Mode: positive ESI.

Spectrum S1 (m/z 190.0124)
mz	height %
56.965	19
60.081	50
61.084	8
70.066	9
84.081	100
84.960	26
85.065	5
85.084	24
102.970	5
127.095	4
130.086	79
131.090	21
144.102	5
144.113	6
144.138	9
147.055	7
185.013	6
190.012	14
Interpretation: Ion formula probably C5H5KN5O+. This ion alone may not settle the call. Much of the strong signal is not assigned to this ion. Observed at 0.3 min.

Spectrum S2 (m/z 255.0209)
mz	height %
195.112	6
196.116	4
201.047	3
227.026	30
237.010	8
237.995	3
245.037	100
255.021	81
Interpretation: Reads as metal adduct ion. Confidence 0.70. Observed at 0.4 min.

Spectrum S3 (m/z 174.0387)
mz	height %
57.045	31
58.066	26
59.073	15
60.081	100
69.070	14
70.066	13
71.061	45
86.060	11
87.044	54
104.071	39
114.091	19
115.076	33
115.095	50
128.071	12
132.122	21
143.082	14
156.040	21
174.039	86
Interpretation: The ion is C5H5N5NaO+. This ion alone may not settle the call. Observed at 0.4 min.

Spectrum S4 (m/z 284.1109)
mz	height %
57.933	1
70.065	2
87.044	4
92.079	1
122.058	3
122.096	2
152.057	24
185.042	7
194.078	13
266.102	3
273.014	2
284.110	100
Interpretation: Losses from the precursor: C6H10O5 to 122.058. Fragments with one fitting formula: 122.096 C8H12N+, 87.044 C4H7O2+, 70.065 C4H8N+. Observed at 0.5 min.

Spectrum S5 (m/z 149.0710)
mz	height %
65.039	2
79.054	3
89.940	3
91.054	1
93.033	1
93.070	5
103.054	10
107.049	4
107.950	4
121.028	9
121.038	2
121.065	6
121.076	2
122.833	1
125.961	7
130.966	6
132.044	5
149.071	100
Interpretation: Losses from the precursor: NH3 to 132.044, CO to 121.076. Main product ions: 132.044 C8H6NO+, 107.049 C7H7O+, 93.070 C7H9+. Ion formula probably C8H9N2O+. Observed at 0.5 min.

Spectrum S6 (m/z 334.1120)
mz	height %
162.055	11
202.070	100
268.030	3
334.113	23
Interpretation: Losses from the precursor: C5H8O4 to 202.070. Peaks explained: 202.070 C7H9N5NaO+, 162.055 C9H8NO2+. Likely formula C12H17N5O5 ([M+Na]+, ion C12H17N5NaO5+). Confidence 0.77. Observed at 0.6 min.
Possible structures for C12H17N5O5 [M+Na]+ (probability): N2,N2-Dimethylguanosine, CN(C)c1nc2c(ncn2C2OC(CO)C(O)C2O)c(=O)[nH]1 30%; CCn1c(N)c2ncn(C3OC(CO)C(O)C3O)c2nc1=O 4%; none of these 66%

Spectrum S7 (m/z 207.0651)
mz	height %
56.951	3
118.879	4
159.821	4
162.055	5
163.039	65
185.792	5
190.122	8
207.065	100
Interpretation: Ion formula probably C11H11O4+. Confidence 0.89. Observed at 0.7 min.

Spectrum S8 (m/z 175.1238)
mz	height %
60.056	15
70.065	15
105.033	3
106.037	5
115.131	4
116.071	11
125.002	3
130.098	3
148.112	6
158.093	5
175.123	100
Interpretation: Losses from the precursor: HCN to 148.112. Assigned ions: 148.112 C10H14N+, 70.065 C4H8N+. The ion is C11H15N2+. Observed at 0.7 min.

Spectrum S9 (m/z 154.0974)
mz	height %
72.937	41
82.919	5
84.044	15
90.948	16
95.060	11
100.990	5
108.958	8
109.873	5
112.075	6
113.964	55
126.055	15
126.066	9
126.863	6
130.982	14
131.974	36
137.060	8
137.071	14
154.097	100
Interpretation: Losses from the precursor: NH3 to 137.071, C2H4 to 126.066. Likely formula C7H11N3O ([M+H]+, ion C7H12N3O+). Observed at 0.8 min.

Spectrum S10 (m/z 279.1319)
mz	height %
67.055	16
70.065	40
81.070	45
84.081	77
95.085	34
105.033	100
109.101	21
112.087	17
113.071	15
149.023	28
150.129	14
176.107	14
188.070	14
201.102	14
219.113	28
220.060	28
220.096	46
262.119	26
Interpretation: Losses from the precursor: C3H9NO2 to 188.070. Fragments with one fitting formula: 149.023 C8H5O3+, 112.087 C5H10N3+, 109.101 C8H13+, 95.085 C7H11+, 84.081 C5H10N+, 81.070 C6H9+, 70.065 C4H8N+, 67.055 C5H7+. Observed at 0.9 min.

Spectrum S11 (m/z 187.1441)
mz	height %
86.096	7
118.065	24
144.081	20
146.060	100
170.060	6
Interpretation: The ion is C9H19N2O2+. This scan alone may not settle the call. Much of the strong signal is not assigned to this ion. Observed at 1.0 min.

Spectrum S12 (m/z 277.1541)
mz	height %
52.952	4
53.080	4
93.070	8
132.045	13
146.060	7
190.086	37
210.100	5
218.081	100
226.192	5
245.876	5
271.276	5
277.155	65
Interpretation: Losses from the precursor: C3H9N to 218.081. Assigned ions: 218.081 C12H12NO3+, 190.086 C11H12NO2+. Ion formula probably C15H21N2O3+. Confidence 0.81. Observed at 1.1 min.
Possible structures for C15H21N2O3 [M]+ (probability): C[N+](C)(C)CCOC(=O)CC1C(=O)Nc2ccccc21 (in silico) 13%; none of these 87%

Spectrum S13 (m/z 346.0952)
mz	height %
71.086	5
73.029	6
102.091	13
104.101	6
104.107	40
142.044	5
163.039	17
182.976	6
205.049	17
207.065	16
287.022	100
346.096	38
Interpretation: Losses from the precursor: C3H9N to 287.022. Ranked ion formulas (unconfirmed): C14H20NO7S+ (score 0.73, explains 84%); C17H17ClN3O3+ (score 0.23, explains 79%). Top candidate: [M+H]+ of C14H19NO7S. Under C14H20NO7S+: peaks explained: 287.022 C11H11O7S+, 205.049 C11H9O4+, 163.039 C9H7O3+, 104.107 C5H14NO+. Observed at 1.1 min.

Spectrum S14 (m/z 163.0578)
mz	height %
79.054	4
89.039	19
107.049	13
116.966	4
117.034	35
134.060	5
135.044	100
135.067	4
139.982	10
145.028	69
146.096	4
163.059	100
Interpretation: Fragments with one fitting formula: 89.039 C7H5+. Observed at 1.2 min.

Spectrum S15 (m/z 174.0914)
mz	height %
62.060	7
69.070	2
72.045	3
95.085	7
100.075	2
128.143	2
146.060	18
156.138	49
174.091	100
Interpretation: Losses from the precursor: C2H4 to 146.060. Fragments: 146.060 C9H8NO+, 72.045 C3H6NO+. Ion formula probably C11H12NO+. Observed at 1.2 min.

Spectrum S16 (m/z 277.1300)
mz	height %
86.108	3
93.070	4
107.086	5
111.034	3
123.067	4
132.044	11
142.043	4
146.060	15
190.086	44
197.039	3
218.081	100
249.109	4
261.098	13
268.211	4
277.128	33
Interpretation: Ranked ion formulas (unconfirmed): C13H17N4O3+ (score 0.32, explains 68%). Observed at 1.3 min.

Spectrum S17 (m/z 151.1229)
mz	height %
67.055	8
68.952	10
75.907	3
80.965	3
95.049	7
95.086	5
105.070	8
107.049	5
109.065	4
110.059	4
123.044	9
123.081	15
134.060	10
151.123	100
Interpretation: The ion is C9H15N2+. This scan alone may not settle the call. Observed at 1.4 min.

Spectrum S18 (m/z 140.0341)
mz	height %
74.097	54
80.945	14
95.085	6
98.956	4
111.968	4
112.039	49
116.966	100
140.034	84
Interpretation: Losses from the precursor: CO to 112.039. Likely formula C6H5NO3 ([M+H]+, ion C6H6NO3+). Observed at 1.5 min.

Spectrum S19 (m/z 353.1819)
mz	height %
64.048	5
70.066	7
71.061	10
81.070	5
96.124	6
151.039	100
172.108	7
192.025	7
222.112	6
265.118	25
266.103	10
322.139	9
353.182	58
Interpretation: Ion formula probably C16H25N4O5+. Confidence 0.53. Observed at 1.5 min.

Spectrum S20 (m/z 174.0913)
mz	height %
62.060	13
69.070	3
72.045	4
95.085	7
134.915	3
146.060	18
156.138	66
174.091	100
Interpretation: Losses from the precursor: C2H4 to 146.060. Main product ions: 146.060 C9H8NO+, 72.045 C3H6NO+, 69.070 C5H9+. Ion formula probably C11H12NO+. Observed at 1.6 min.

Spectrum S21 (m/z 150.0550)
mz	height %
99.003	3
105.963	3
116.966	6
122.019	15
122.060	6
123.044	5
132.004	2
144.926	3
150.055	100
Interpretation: Losses from the precursor: HCN to 123.044, CO to 122.060. Main product ions: 123.044 C7H7O2+, 122.060 C7H8NO+. The ion is C8H8NO2+. Observed at 1.6 min.

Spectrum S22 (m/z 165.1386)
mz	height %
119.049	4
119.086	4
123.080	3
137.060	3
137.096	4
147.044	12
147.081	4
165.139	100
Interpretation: Fragments with one fitting formula: 119.086 C9H11+. Observed at 1.7 min.

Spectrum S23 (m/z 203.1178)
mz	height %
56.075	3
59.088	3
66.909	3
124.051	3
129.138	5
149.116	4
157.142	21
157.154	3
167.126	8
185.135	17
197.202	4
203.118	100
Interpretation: Ion formula probably C12H15N2O+. This scan alone may not settle the call. Observed at 1.8 min.

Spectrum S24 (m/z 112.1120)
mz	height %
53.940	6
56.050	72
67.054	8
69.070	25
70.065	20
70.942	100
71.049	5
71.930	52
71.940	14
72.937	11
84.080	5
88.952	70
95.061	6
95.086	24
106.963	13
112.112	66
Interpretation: Losses from the precursor: NH3 to 95.086, C3H6 to 70.065, C4H8 to 56.050. Fragment formulas: 95.086 C7H11+, 69.070 C5H9+, 56.050 C3H6N+. The ion is C7H14N+. Observed at 1.8 min.

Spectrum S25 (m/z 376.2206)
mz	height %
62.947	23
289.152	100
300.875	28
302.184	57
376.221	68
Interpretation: Fragments: 302.184 C15H25N3NaO2+, 289.152 C14H22N2NaO3+. Ion formula probably C18H31N3NaO4+. Confidence 0.82. Observed at 1.8 min.

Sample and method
Source given for the study: environmental samples
Acquired on: Q Exactive
Study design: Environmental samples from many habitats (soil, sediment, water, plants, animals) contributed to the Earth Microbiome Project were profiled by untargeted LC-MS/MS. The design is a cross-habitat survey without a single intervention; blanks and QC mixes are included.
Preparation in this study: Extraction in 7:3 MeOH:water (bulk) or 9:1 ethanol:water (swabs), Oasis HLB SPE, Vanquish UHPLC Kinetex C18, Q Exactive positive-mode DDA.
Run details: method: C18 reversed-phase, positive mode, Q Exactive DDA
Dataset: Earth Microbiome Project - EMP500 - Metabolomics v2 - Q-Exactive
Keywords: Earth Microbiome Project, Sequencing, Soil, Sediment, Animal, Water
